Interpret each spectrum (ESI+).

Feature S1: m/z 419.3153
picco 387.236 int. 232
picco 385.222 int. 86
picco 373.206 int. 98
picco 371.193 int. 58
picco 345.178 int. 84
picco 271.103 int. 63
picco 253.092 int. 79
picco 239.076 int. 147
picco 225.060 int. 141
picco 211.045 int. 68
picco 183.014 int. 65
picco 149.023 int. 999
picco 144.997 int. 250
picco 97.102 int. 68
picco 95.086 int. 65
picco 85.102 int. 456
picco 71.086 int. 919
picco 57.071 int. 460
[M+H]+ of C26H42O4; a weak lead is Maxacalcitol, C=C1C(=CC=C2CCCC3(C)C2CCC3C(C)OCCC(C)(C)O)CC(O)CC1O or something close to it. Class: Benzene and substituted derivatives. This scan alone may not settle the call. Retention 2431 s.
Structure candidates for C26H42O4 [M+H]+, most likely first: Maxacalcitol, C=C1C(=CC=C2CCCC3(C)C2CCC3C(C)OCCC(C)(C)O)CC(O)CC1O 32% | Diisononyl phthalate, CC(C)CCCCCCOC(=O)c1ccccc1C(=O)OCCCCCCC(C)C 7% | bis(4,5-dimethylheptyl) benzene-1,2-dicarboxylate, CCC(C)C(C)CCCOC(=O)c1ccccc1C(=O)OCCCC(C)C(C)CC 4% | Octyl decyl phthalate, CCCCCCCCCCOC(=O)c1ccccc1C(=O)OCCCCCCCC 4% | bis(4,5,5-trimethylhexyl) benzene-1,2-dicarboxylate, CC(CCCOC(=O)c1ccccc1C(=O)OCCCC(C)C(C)(C)C)C(C)(C)C 4% | not listed 49%
Assigned peaks: 57.071 C4H9+ | 71.086 C5H11+ | 85.102 C6H13+ | 95.086 C7H11+ | 97.102 C7H13+ | 149.023 C8H5O3+

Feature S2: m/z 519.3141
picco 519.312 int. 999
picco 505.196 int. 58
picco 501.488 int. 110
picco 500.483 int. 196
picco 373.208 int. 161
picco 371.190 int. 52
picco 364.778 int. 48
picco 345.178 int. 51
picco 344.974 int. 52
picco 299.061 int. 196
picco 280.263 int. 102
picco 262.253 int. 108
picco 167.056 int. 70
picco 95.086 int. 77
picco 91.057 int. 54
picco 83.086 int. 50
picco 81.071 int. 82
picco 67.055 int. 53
Reads as siloxane background ion. This scan alone may not settle the call. Retention 2429 s.

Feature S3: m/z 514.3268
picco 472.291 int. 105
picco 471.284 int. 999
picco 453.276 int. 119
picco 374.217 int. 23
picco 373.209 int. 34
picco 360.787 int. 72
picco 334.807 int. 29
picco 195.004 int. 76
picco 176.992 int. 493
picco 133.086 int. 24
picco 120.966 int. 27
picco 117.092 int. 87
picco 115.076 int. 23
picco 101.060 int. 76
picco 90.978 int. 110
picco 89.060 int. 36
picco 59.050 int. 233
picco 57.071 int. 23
The ion is C25H50NNaO6P+. Retention 2429 s.

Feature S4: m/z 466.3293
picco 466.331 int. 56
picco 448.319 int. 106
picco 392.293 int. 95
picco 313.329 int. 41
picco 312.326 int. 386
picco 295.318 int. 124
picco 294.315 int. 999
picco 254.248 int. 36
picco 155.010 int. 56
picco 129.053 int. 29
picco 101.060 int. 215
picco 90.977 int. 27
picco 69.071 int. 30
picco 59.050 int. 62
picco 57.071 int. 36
The ion is C23H49NO6P+. Retention 2430 s.

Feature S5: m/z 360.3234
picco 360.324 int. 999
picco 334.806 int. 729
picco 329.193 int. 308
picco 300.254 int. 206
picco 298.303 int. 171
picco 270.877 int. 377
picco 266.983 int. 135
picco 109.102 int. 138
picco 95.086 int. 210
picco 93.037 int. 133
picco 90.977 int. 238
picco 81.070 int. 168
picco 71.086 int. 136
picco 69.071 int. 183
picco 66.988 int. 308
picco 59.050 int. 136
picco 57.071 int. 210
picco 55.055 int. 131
The ion is C22H43NNaO+. Another ion of the same compound would help confirm this. Retention 2431 s.

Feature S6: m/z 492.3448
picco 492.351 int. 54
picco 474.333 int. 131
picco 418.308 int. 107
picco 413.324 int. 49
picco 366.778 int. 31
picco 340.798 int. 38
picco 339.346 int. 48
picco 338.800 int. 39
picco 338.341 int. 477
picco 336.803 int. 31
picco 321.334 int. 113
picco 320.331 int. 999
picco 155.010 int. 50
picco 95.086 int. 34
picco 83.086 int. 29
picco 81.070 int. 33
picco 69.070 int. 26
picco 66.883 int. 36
The ion is C25H51NO6P+. Retention 2430 s.

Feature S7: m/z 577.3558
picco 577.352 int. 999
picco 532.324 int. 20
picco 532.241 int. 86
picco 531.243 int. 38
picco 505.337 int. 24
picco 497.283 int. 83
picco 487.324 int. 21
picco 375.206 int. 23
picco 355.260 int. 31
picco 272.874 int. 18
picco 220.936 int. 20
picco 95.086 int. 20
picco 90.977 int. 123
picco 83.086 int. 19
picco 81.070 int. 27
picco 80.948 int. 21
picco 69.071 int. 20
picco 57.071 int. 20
By mass alone: 95.086 C7H11+, 83.086 C6H11+, 81.070 C6H9+, 69.071 C5H9+, 57.071 C4H9+. Retention 2430 s.

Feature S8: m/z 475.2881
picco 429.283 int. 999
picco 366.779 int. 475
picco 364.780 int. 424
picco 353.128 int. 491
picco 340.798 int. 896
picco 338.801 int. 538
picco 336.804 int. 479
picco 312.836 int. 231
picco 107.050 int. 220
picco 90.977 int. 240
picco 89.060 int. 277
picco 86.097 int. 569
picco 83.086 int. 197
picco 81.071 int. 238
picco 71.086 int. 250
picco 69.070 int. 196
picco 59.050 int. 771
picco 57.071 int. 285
By mass alone: 107.050 C7H7O+, 89.060 C4H9O2+, 86.097 C5H12N+, 83.086 C6H11+, 81.071 C6H9+, 71.086 C5H11+, 69.070 C5H9+, 59.050 C3H7O+. Possible markers: 89.060 (polyethylene glycol unit), 86.097 (leucine or isoleucine immonium). Retention 2429 s.

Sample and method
Organism or sample type: Vulcanidas insolatus
Instrument: Q Exactive
Preparation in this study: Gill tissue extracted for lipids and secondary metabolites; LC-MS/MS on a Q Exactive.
Material: gill tissue
Data set: Bathymodiolus comp
